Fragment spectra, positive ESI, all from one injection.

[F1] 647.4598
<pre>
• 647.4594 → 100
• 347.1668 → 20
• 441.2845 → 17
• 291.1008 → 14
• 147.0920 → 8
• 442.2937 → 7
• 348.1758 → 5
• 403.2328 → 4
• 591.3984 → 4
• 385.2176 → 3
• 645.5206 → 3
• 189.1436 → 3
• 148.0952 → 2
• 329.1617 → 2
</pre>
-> The ion is C42H64O3P+. This scan alone may not settle the call. Eluted at 7.7 min.

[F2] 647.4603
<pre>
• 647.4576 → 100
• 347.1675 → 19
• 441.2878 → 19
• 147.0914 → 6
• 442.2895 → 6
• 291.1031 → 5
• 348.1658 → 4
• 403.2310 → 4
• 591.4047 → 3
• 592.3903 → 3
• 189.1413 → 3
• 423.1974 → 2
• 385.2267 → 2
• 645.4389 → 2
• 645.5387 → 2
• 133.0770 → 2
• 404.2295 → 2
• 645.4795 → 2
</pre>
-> The ion is C42H64O3P+. This scan alone may not settle the call. Eluted at 7.7 min.

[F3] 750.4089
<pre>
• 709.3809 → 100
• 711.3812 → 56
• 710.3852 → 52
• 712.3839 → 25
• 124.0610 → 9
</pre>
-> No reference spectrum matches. Ranked ion formulas (unconfirmed): C39H60NO13+, score 0.13. Eluted at 7.7 min.

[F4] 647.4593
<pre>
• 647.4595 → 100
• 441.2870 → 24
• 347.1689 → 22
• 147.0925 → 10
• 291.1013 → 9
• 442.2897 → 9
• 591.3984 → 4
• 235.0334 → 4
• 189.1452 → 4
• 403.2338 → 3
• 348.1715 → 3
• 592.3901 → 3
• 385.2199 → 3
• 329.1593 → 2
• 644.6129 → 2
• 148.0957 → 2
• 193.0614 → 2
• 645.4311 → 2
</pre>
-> The ion is C42H64O3P+. This scan alone may not settle the call. Eluted at 7.8 min.

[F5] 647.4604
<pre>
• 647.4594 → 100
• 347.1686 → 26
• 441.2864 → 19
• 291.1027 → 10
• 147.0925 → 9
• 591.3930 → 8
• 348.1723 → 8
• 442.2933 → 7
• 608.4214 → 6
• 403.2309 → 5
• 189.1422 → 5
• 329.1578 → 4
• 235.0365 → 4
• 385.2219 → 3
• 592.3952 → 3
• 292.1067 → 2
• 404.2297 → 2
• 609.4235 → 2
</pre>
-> The ion is C42H64O3P+. This scan alone may not settle the call. Eluted at 7.8 min.

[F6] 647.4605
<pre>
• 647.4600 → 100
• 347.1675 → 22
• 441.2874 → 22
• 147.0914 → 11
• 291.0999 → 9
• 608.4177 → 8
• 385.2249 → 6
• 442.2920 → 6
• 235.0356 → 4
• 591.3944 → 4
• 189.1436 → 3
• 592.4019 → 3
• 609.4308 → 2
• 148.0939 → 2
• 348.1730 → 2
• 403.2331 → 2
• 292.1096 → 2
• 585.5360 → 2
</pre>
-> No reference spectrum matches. No formula scored well. Low-mass fragments fit 147.0914 C9H11N2+. Eluted at 7.8 min.

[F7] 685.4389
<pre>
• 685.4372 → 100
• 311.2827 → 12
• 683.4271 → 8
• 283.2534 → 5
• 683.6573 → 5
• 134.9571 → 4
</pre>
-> Best ion formula, uncertain: C42H63NaO4P+. Another ion of the same compound would help confirm this. Eluted at 8.1 min.

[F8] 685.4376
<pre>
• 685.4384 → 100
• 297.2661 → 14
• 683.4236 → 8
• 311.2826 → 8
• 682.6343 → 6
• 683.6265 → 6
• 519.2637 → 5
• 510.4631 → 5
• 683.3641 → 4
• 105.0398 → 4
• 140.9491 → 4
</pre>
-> The ion is C42H63NaO4P+. Another ion of the same compound would help confirm this. Eluted at 8.1 min.

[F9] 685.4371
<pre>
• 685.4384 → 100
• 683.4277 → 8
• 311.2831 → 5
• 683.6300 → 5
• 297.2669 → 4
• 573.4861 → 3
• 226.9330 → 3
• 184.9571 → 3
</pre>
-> The ion is C42H63NaO4P+. Another ion of the same compound would help confirm this. Eluted at 8.2 min.

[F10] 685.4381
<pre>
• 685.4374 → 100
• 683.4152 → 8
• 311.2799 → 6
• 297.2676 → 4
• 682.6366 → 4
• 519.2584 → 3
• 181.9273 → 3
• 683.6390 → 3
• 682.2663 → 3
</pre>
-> Best ion formula, uncertain: C42H63NaO4P+. Another ion of the same compound would help confirm this. Eluted at 8.2 min.

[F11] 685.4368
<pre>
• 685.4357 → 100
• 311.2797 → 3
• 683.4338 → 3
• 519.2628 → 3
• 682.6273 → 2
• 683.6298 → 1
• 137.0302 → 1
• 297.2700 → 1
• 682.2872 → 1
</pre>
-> The ion is C42H63NaO4P+. Another ion of the same compound would help confirm this. Eluted at 8.2 min.

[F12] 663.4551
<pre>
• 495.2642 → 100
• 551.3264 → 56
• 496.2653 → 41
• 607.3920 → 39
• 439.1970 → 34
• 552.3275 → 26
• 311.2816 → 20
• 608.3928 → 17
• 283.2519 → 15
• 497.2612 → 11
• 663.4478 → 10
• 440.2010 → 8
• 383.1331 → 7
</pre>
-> The ion is C42H64O4P+. This scan alone may not settle the call. Eluted at 8.2 min.

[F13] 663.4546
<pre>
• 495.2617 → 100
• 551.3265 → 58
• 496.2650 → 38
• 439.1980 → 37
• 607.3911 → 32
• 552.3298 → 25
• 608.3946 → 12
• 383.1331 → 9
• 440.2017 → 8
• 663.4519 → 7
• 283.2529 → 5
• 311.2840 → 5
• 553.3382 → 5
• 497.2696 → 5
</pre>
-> The ion is C42H64O4P+. This scan alone may not settle the call. Eluted at 8.3 min.

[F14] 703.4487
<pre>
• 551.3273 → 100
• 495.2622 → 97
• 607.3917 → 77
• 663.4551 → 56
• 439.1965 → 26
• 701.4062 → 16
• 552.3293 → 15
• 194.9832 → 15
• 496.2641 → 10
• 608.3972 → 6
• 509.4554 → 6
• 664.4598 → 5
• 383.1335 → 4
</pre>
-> Best ion formula, uncertain: C42H65NaO5P+. Eluted at 8.4 min.
Peak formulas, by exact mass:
  m/z 495.2622 C28H41NaO4P+
  m/z 607.3917 C38H56O4P+ (loss of C4H9NaO)
  m/z 663.4551 C42H64O4P+ (loss of HNaO)

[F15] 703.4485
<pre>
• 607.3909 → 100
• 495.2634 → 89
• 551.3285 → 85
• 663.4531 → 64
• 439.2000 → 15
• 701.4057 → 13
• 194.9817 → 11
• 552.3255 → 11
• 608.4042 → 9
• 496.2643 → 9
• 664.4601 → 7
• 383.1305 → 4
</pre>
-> Best ion formula, uncertain: C42H65NaO5P+. Eluted at 8.4 min.
Peak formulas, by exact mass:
  m/z 194.9817 C6H5NaO4P+
  m/z 439.2000 C24H33NaO4P+
  m/z 495.2634 C28H41NaO4P+
  m/z 551.3285 C34H48O4P+ (loss of C8H17NaO)
  m/z 607.3909 C38H56O4P+ (loss of C4H9NaO)

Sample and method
Sample origin: Staphylococcus sp.
Acquired on: impact HD
Study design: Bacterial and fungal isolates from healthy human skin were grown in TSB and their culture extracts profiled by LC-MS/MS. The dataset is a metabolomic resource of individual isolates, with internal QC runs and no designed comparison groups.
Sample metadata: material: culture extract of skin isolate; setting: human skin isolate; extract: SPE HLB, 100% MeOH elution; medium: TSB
Dataset: Human Skin Microbiome Isolates
Accession: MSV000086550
